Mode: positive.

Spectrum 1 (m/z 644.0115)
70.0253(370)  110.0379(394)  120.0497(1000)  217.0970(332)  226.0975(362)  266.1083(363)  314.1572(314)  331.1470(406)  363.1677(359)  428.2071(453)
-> No confident match or formula. tR 584 s.

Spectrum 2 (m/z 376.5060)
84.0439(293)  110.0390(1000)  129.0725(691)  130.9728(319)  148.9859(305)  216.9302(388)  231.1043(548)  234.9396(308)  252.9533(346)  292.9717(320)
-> Reads as inorganic or metal-containing ion. A better scan would help confirm this. Confidence 0.78. tR 585 s.

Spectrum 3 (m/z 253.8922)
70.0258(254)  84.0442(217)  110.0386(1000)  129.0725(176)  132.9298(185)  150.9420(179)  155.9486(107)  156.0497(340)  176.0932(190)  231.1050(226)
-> Not annotated. tR 593 s.

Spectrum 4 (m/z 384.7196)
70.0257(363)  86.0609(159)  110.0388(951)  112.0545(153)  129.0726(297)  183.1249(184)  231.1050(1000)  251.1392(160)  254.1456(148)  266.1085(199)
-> Unassigned. tR 593 s.

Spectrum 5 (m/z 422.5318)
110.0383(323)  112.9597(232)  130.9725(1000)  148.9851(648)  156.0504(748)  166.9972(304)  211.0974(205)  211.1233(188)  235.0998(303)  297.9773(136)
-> Reads as inorganic or metal-containing ion. A better scan would help confirm this. Confidence 0.78. tR 600 s.

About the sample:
Organism or sample type: Paenibacillus
Instrument: impact HD
Study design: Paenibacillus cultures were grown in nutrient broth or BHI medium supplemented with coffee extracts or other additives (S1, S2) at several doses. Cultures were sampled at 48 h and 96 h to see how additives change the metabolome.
Sample: treatment: coffee extract; medium: BHI; material: bacterial culture extract; time: 48 h
Title: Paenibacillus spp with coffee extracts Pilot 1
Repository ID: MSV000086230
